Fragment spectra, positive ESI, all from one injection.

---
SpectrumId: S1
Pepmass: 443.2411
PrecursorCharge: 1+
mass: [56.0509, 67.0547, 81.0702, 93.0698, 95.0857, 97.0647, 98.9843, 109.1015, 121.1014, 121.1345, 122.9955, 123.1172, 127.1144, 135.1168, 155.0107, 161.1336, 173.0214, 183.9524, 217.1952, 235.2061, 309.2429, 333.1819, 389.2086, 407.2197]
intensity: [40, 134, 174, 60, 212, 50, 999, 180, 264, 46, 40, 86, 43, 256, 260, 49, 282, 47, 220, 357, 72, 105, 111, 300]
annotation: [null, "C5H7+", "C6H9+", "C7H9+", "C7H11+", "C6H9O+", "H4O4P+", "C8H13+", null, null, null, "C9H15+", null, "C10H15+", "C3H8O5P+", "C12H17+", "C3H10O6P+", null, "C16H25+", "C16H27O+", null, "C16H30O5P+", "C19H34O6P+ (loss of 3 H2O)", "C19H36O7P+ (loss of 2 H2O)"]
Annotation: Likely formula C19H39O9P ([M+H]+, ion C19H40O9P+). Confidence 0.88. It comes off at 473 s.

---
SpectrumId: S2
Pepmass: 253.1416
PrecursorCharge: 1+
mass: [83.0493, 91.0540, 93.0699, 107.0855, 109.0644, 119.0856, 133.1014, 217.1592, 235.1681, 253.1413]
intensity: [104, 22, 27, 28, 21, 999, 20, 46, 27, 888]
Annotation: Small ions: 119.0856 C9H11+, 83.0493 C5H7O+. Formula candidates: C12H22NaO4+ 0.22. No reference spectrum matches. It comes off at 425 s.

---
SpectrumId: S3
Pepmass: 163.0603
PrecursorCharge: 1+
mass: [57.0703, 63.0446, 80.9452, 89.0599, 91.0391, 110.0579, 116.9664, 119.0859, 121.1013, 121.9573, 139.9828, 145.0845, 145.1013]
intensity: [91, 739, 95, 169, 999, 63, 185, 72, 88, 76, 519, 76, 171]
annotation: ["C4H9+", "C2H7O2+", null, "C4H9O2+ (loss of C2H2O3)", "C3H7O3+ (loss of C3H4O2)", null, null, null, null, null, null, null, null]
Annotation: Ion formula probably C6H11O5+. Another ion of the same compound would help confirm this. Confidence 0.84. It comes off at 325 s.

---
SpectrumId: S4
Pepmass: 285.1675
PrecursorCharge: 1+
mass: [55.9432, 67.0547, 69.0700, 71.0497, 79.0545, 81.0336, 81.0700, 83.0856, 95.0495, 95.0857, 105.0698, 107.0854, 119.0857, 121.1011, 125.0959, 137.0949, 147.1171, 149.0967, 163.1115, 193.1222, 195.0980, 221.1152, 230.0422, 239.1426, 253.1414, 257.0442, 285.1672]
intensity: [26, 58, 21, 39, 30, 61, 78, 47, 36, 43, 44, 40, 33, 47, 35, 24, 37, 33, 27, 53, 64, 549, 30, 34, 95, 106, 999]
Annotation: Losses from the precursor: CH4O to 253.1414. Small ions: 147.1171 C11H15+, 125.0959 C8H13O+, 119.0857 C9H11+, 107.0854 C8H11+, 105.0698 C8H9+, 95.0857 C7H11+, 83.0856 C6H11+, 81.0700 C6H9+, 81.0336 C5H5O+, 79.0545 C6H7+, 71.0497 C4H7O+, 67.0547 C5H7+. Formula candidates: C13H26NaO5+ 0.08. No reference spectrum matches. It comes off at 449 s.

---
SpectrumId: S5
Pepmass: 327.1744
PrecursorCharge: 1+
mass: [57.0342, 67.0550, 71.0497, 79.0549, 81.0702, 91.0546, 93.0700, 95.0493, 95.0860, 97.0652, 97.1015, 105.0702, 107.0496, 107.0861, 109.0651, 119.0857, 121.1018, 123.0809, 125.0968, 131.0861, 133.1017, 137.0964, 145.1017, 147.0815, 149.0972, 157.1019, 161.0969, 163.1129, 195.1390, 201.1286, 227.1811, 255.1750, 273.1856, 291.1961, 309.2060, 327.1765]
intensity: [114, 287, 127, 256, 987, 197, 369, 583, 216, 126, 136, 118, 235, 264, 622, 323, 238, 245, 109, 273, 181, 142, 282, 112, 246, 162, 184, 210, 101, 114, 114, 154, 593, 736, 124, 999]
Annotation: Small ions: 157.1019 C12H13+, 145.1017 C11H13+, 137.0964 C9H13O+, 133.1017 C10H13+, 131.0861 C10H11+, 125.0968 C8H13O+, 123.0809 C8H11O+, 119.0857 C9H11+, 109.0651 C7H9O+, 107.0861 C8H11+, 107.0496 C7H7O+, 105.0702 C8H9+, 97.1015 C7H13+, 97.0652 C6H9O+, 95.0860 C7H11+, 95.0493 C6H7O+, 93.0700 C7H9+, 91.0546 C7H7+, 81.0702 C6H9+, 79.0549 C6H7+, 71.0497 C4H7O+, 57.0342 C3H5O+. Possible markers: 91.0546 (benzyl or tropylium). No confident formula. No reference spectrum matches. It comes off at 421 s.

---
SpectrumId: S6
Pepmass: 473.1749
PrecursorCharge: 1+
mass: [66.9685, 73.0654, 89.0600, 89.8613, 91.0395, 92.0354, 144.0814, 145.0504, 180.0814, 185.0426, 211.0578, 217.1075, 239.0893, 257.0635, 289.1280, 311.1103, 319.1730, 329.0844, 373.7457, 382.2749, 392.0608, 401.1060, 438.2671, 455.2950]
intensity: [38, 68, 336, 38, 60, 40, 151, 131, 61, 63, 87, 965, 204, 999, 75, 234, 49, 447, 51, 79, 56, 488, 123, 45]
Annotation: Small ions: 144.0814 C10H10N+, 91.0395 C3H7O3+, 89.0600 C4H9O2+, 73.0654 C4H9O+. Possible markers: 89.0600 (polyethylene glycol unit). Formula candidates: C18H30N2NaO11+ 0.43; C24H29N2O6S+ 0.12. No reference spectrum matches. It comes off at 470 s.

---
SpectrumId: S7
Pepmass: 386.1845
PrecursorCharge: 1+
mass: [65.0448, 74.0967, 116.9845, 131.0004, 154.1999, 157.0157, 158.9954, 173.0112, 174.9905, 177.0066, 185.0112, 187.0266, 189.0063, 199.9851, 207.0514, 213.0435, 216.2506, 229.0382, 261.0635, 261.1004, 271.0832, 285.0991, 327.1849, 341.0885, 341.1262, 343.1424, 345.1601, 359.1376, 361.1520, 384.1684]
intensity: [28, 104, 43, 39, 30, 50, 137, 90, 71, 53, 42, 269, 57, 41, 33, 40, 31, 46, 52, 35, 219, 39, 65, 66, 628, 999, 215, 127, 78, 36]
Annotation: Losses from the precursor: C2H7N to 341.1262. Small ions: 74.0967 C4H12N+. No confident formula. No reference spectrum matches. It comes off at 510 s.

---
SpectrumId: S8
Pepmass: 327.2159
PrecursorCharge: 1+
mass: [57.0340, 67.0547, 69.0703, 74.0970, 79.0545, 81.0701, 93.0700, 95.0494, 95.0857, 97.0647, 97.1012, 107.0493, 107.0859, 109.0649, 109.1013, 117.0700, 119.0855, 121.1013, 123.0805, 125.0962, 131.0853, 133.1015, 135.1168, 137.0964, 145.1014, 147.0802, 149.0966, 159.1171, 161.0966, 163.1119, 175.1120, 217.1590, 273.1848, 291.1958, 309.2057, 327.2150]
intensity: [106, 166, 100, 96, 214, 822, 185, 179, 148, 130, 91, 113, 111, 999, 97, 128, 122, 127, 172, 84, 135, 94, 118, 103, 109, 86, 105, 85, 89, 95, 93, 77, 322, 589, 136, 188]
annotation: ["C3H5O+", "C5H7+", "C5H9+", null, "C6H7+", "C6H9+", "C7H9+", "C6H7O+", "C7H11+", "C6H9O+", "C7H13+", "C7H7O+", "C8H11+", "C7H9O+", "C8H13+", "C9H9+", "C9H11+", null, "C8H11O+", "C8H13O+", "C10H11+", "C10H13+", "C10H15+", "C9H13O+", "C11H13+", "C10H11O+", "C10H13O+", "C12H15+", "C11H13O+", "C11H15O+", "C12H15O+", "C15H21O+", "C18H25O2+ (loss of 3 H2O)", "C18H27O3+ (loss of 2 H2O)", "C18H29O4+ (loss of H2O)", "C18H31O5+ precursor"]
Annotation: Likely formula C18H30O5 ([M+H]+, ion C18H31O5+). Confidence 0.78. It comes off at 408 s.

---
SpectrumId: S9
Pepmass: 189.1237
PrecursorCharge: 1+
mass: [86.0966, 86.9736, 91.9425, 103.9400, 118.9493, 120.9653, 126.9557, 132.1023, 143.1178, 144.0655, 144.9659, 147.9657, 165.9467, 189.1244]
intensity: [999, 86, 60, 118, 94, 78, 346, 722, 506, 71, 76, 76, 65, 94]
annotation: ["C5H12N+", null, null, null, null, null, null, "C6H14NO2+ (loss of C2H3NO)", "C7H15N2O+ (loss of CH2O2)", "C6H10NO3+ (loss of C2H7N)", null, null, null, "C8H17N2O3+ precursor"]
Annotation: Likely formula C8H16N2O3 ([M+H]+, ion C8H17N2O3+). A better scan would help confirm this. Confidence 0.79. It comes off at 63 s.
Candidates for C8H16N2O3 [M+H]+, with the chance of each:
Gly-Ile, CCC(C)C(NC(=O)CN)C(=O)O: 0.15
not listed: 0.85

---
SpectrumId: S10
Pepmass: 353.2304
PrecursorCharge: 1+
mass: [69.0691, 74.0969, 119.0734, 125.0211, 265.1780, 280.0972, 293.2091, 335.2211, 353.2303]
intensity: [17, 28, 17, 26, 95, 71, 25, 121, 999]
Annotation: Composition C18H34NaO5+; not identified further. A better scan would help confirm this. It comes off at 538 s.

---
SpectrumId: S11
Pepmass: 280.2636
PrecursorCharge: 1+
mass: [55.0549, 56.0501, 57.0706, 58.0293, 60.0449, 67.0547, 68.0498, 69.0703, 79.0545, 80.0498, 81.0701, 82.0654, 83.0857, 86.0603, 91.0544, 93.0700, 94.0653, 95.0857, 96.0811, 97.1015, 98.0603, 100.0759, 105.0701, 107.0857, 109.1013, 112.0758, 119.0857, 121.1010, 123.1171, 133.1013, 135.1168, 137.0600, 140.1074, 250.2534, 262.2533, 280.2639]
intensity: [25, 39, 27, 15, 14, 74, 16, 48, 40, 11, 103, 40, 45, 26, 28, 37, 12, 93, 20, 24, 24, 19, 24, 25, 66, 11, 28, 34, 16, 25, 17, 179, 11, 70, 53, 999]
annotation: ["C4H7+", "C3H6N+", "C4H9+", "C2H4NO+", "C2H6NO+", "C5H7+", "C4H6N+", "C5H9+", "C6H7+", "C5H6N+", "C6H9+", "C5H8N+", "C6H11+", "C4H8NO+", "C7H7+", "C7H9+", "C6H8N+", "C7H11+", "C6H10N+", "C7H13+", "C5H8NO+", "C5H10NO+", "C8H9+", "C8H11+", "C8H13+", "C6H10NO+", "C9H11+", null, "C9H15+", "C10H13+", "C10H15+", null, "C8H14NO+", "C17H32N+ (loss of CH2O)", "C18H32N+ (loss of H2O)", "C18H34NO+ precursor"]
Annotation: Composition C18H34NO+; not identified further. Confidence 0.97. It comes off at 542 s.

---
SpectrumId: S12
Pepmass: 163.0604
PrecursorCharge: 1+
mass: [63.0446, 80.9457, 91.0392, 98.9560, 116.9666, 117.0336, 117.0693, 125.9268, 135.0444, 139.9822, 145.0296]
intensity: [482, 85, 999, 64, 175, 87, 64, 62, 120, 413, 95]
annotation: ["C2H7O2+", null, "C3H7O3+ (loss of C3H4O2)", null, null, null, null, null, null, null, null]
Annotation: Ion formula probably C6H11O5+. Another ion of the same compound would help confirm this. Confidence 0.80. It comes off at 226 s.

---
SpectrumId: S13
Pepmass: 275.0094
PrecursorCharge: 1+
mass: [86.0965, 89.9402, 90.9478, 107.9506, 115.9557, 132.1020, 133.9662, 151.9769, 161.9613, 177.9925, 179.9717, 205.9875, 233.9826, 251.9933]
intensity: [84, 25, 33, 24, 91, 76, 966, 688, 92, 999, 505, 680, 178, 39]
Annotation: Likely inorganic or metal-containing ion. Confidence 0.80. It comes off at 51 s.

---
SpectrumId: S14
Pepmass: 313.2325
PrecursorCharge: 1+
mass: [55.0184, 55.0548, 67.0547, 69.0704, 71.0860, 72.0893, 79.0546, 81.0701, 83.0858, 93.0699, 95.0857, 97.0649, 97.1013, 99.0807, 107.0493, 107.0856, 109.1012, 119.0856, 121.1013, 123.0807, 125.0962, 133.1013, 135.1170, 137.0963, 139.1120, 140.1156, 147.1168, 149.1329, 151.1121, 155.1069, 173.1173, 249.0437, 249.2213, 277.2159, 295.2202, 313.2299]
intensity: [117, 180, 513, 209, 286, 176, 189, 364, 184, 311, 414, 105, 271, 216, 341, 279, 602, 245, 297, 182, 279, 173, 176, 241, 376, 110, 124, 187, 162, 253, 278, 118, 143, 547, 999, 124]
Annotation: Small ions: 151.1121 C10H15O+, 149.1329 C11H17+, 139.1120 C9H15O+, 137.0963 C9H13O+, 135.1170 C10H15+, 125.0962 C8H13O+, 123.0807 C8H11O+, 109.1012 C8H13+, 107.0856 C8H11+, 107.0493 C7H7O+, 99.0807 C6H11O+, 97.1013 C7H13+, 97.0649 C6H9O+, 95.0857 C7H11+, 93.0699 C7H9+, 83.0858 C6H11+, 81.0701 C6H9+, 79.0546 C6H7+, 71.0860 C5H11+, 69.0704 C5H9+, 67.0547 C5H7+, 55.0548 C4H7+, 55.0184 C3H3O+. No confident formula. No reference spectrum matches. It comes off at 524 s.

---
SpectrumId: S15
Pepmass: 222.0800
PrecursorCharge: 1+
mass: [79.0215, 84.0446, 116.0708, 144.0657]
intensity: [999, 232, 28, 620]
annotation: ["C2H7OS+", "C4H6NO+", null, "C6H10NO3+ (loss of C2H6OS)"]
Annotation: Ion formula probably C8H16NO4S+. Confidence 0.62. It comes off at 43 s.

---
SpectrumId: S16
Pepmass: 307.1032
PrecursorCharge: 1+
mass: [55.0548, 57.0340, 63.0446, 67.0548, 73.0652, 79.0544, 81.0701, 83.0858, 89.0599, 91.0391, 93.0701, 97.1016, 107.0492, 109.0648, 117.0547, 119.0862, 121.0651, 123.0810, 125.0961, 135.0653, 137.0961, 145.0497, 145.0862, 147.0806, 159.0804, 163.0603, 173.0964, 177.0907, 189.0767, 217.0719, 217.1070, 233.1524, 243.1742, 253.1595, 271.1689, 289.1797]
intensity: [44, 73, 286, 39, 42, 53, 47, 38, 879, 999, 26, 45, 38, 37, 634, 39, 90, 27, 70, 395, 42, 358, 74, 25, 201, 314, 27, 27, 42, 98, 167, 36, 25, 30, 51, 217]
annotation: ["C4H7+", "C3H5O+", "C2H7O2+", null, "C4H9O+", "C6H7+", "C6H9+", null, "C4H9O2+", "C3H7O3+", null, "C7H13+", null, null, "C5H9O3+", null, "C8H9O+", null, "C8H13O+", "C5H11O4+", "C9H13O+", "C6H9O4+", "C7H13O3+", null, "C11H11O+", "C6H11O5+", null, null, "C8H13O5+", "C9H13O6+ (loss of C3H6O3)", "C10H17O5+ (loss of C2H2O4)", null, null, null, null, null]
Annotation: Tentatively CC(O)C(=O)OC(C)C(=O)OC(C)C(=O)OC(C)C(=O)O or a related isomer (C12H18O9, [M+H]+). Confidence 0.52. It comes off at 409 s.
Candidates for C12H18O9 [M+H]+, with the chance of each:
CC(O)C(=O)OC(C)C(=O)OC(C)C(=O)OC(C)C(=O)O: 0.39
CC(O)C(=O)OC(C)C(=O)OCCC(=O)OCCC(=O)O: 0.05
not listed: 0.56

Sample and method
Mass spectrometer: Q Exactive
Method: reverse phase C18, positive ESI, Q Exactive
Extract: methanol-water 1:1
Material: Pickles
Dataset: Burger ingredients common human diet
Accession: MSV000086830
